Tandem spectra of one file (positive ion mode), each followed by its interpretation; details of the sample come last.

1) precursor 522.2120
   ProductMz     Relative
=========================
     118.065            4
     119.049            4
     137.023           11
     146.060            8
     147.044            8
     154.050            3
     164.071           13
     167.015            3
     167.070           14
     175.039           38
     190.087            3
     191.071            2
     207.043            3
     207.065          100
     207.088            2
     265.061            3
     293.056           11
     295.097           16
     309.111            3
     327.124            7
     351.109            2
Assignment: Fragments with one fitting formula: 167.070 C9H11O3+. Candidate ion formulas, none certain: C21H36N3O10S+ (97% of fragment height). RT = 4.8 min

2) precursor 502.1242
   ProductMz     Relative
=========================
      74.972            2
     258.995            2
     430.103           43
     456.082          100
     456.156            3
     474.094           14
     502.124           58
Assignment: Precursor loses C2H6O to 456.082. RT = 4.8 min

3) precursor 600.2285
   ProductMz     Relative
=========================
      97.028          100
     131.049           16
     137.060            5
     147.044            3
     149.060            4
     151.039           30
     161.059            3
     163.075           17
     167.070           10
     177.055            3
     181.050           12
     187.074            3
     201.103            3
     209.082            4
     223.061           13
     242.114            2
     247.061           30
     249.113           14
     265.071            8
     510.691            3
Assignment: [M+NH4]+ of C27H34O14; a weak lead is COc1cc(C(=O)OCC2(O)COC(OC3C(OCCc4ccc(O)cc4)OC(CO)C(O)C3O)C2O)ccc1O or something close to it. RT = 5.0 min.
Ranked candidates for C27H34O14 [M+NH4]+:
  COc1cc(C(=O)OCC2(O)COC(OC3C(OCCc4ccc(O)cc4)OC(CO)C(O)C3O)C2O)ccc1O (0.34)
  COc1cc(C(=O)OCC2(O)COC(OCC3OC(OCCc4ccc(O)cc4)C(O)C(O)C3O)C2O)ccc1O (in silico) (0.06)
  not listed (0.60)
Assigned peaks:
  97.028: C5H5O2+
  131.049: C9H7O+
  137.060: C8H9O2+
  149.060: C9H9O2+
  151.039: C8H7O3+
  163.075: C10H11O2+
  167.070: C9H11O3+
  181.050: C9H9O4+

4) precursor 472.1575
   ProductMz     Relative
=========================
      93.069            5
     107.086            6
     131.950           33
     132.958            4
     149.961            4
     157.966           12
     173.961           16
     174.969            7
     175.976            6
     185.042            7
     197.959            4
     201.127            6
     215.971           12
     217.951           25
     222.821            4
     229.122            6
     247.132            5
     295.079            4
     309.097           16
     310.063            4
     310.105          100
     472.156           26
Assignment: Precursor loses C6H10O5 to 310.105. Fragments with one fitting formula: 107.086 C8H11+. RT = 5.0 min

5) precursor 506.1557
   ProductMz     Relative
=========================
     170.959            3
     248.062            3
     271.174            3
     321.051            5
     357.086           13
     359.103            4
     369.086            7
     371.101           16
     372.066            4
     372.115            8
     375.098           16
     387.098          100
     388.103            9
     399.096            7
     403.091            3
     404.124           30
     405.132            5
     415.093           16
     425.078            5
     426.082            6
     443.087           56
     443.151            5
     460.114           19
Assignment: Precursor loses C3H9NO2 to 415.093. Candidate ion formulas, none certain: C26H24N3O8+ (90% of fragment height). RT = 5.2 min

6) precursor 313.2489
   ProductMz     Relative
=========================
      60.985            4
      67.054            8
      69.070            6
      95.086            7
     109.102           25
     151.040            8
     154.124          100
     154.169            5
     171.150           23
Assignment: Fragments with one fitting formula: 95.086 C7H11+, 69.070 C5H9+, 67.054 C5H7+. RT = 5.2 min

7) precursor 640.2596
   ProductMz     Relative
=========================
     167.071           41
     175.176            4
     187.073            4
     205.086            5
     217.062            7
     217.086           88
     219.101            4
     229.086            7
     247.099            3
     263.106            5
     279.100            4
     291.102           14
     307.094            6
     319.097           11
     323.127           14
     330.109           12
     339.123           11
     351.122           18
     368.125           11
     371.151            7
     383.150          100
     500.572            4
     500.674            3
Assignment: Ion C30H42NO14+, likely [M+NH4]+ of C30H38O14; structure open. RT = 5.3 min.
Ranked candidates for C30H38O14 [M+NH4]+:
  COc1cc(C2OCC3C(c4cc(OC)c(OC5OC(COC(C)=O)C(O)C(O)C5O)c(OC)c4)OCC23)cc(OC)c1O (0.12)
  not listed (0.88)
Assigned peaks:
  167.071: C9H11O3+
  205.086: C12H13O3+
  217.086: C13H13O3+
  229.086: C14H13O3+
  263.106: C18H15O2+
  279.100: C18H15O3+
  319.097: C20H15O4+
  323.127: C20H19O4+
  330.109: C18H18O6+•
  339.123: C20H19O5+
  351.122: C21H19O5+
  368.125: C21H20O6+•

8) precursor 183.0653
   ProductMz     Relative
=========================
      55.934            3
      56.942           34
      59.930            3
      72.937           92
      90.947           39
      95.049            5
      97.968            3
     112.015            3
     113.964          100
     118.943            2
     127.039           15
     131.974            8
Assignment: The ion is C9H11O4+. Some main peaks are unassigned, so the spectrum may be mixed. RT = 5.3 min

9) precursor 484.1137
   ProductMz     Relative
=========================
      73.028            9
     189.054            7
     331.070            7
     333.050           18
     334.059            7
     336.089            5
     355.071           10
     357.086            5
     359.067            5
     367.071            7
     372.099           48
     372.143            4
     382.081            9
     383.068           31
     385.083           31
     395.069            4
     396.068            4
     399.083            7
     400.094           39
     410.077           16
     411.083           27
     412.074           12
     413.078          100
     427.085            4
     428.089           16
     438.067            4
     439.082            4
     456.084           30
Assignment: Precursor loses C5H7NO3 to 355.071. Fragments with one fitting formula: 73.028 C3H5O2+. Candidate ion formulas, none certain: C26H18N3O7+ (90% of fragment height). RT = 5.3 min

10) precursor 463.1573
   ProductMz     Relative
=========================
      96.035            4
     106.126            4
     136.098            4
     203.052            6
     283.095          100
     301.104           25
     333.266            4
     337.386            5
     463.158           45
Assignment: Ion C21H28NaO10+, likely [M+Na]+ of C21H28O10; structure open. RT = 5.3 min

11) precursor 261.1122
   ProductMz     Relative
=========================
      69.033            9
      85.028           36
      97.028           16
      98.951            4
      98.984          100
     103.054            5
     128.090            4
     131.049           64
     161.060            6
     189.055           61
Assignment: The ion is C15H17O4+. Class: Coumarins and derivatives. RT = 5.3 min.
Ranked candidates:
  Meranzin, COc1ccc2ccc(=O)oc2c1CC(O)C(C)(C)O as [M+H-H2O]+ (0.11)
  Auraptenol, C=C(C)C(O)Cc1c(OC)ccc2ccc(=O)oc12 as [M+H]+ (0.08)
  Citrusal, COc1ccc2ccc(=O)oc2c1CC(C)(C)C=O as [M+H]+ (0.07)
  Isomeranzin, COc1ccc2ccc(=O)oc2c1CC(=O)C(C)C as [M+H]+ (0.06)
  not listed (0.68)
Assigned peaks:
  69.033: C4H5O+
  85.028: C4H5O2+
  97.028: C5H5O2+
  103.054: C8H7+
  131.049: C9H7O+
  161.060: C10H9O2+
  189.055: C11H9O3+ (loss of C4H8O)

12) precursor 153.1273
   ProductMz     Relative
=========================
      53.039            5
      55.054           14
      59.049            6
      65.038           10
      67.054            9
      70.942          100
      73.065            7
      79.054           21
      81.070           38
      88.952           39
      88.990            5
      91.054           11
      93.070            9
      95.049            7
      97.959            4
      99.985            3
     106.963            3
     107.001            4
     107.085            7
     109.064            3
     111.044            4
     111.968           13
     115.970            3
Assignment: Ion C10H17O+, likely [M+H]+ of C10H16O; structure open. Some main peaks are unassigned, so the spectrum may be mixed. RT = 5.7 min

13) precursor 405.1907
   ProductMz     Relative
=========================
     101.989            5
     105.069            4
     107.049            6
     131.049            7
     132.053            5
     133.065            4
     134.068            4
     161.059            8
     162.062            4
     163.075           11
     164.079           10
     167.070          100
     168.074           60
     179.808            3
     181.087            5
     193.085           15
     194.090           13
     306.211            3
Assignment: Ion C22H29O7+, likely [M+H]+ of C22H28O7; structure open. RT = 5.8 min.
Ranked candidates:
  COc1cc(CCC(=O)CC(O)CCc2cc(OC)c(O)c(OC)c2)ccc1O as [M+H]+ (0.30)
  COc1cc(CCC2CC(O)CC(c3cc(OC)c(O)c(OC)c3)O2)ccc1O as [M+H]+ (0.09)
  5,5'-Dimethoxysecoisolariciresinol, COc1cc(CC(CO)C(CO)Cc2cc(OC)c(O)c(OC)c2)cc(OC)c1O as [M+H-H2O]+ (0.04)
  not listed (0.57)
Assigned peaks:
  107.049: C7H7O+
  131.049: C9H7O+
  161.059: C10H9O2+
  163.075: C10H11O2+
  167.070: C9H11O3+
  193.085: C11H13O3+

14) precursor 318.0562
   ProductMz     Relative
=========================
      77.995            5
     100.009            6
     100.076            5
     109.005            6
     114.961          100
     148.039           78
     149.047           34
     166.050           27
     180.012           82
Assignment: Tentative composition C12H17NO5PS+. RT = 5.8 min.
Assigned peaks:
  100.076: C5H10NO+
  109.005: C2H6O3P+
  114.961: H4O3PS+
  148.039: C8H6NO2+
  149.047: C8H7NO2+•
  180.012: C8H6NO2S+

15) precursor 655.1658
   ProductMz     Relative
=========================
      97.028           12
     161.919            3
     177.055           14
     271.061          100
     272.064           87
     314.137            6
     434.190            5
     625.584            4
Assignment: Fragments with one fitting formula: 97.028 C5H5O2+. Candidate ion formulas, none certain: C33H35O10S2+ (89% of fragment height). RT = 5.9 min

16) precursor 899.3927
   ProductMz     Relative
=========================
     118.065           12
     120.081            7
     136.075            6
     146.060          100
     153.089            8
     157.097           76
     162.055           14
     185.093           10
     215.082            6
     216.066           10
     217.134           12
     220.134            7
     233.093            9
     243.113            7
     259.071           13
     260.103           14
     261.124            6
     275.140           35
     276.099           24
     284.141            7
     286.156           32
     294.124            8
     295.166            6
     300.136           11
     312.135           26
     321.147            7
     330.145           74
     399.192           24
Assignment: Fragments with one fitting formula: 157.097 C7H13N2O2+, 136.075 C8H10NO+, 120.081 C8H10N+, 118.065 C8H8N+. RT = 6.1 min

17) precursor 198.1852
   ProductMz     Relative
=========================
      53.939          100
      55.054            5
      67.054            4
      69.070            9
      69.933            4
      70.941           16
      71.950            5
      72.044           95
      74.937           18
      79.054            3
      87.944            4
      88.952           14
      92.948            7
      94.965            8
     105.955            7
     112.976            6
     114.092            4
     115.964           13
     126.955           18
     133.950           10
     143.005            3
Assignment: Tentative composition C12H24NO+. The call may need more than this one scan. Some main peaks are unassigned, so the spectrum may be mixed. RT = 6.2 min

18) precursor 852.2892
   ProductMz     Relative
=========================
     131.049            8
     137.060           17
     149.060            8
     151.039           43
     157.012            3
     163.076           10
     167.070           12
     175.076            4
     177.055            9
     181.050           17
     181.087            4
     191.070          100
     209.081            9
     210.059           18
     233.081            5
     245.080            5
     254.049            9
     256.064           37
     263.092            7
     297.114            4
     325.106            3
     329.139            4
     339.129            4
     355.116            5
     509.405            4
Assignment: Fragments with one fitting formula: 167.070 C9H11O3+, 137.060 C8H9O2+. RT = 6.2 min

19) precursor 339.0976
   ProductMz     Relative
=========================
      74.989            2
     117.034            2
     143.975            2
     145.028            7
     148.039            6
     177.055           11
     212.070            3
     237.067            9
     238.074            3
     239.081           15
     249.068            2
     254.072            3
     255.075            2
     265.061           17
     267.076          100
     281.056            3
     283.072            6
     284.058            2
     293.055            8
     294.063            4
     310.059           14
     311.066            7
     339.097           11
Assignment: Tentative composition C18H15N2O5+. RT = 6.4 min.
Assigned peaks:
  145.028: C9H5O2+
  148.039: C8H6NO2+
  177.055: C10H9O3+
  239.081: C14H11N2O2+
  265.061: C15H9N2O3+ (loss of C3H6O2)
  267.076: C15H11N2O3+ (loss of C3H4O2)
  283.072: C15H11N2O4+ (loss of C3H4O)
  293.055: C16H9N2O4+ (loss of C2H6O)
  310.059: C16H10N2O5+•
  311.066: C16H11N2O5+ (loss of C2H4)
  339.097: C18H15N2O5+ precursor

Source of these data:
Sample origin: Piper
Acquired on: Orbitrap ID-X
Preparation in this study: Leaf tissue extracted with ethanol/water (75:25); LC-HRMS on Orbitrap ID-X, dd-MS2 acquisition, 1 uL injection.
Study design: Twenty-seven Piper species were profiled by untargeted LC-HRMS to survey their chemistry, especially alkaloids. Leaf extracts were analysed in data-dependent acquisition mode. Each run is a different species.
Extract: ethanol/water 75:25
Material: leaf
Method: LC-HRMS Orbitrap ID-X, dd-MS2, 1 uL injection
Study: Piper Plants LC-HRMS Screening
Accession: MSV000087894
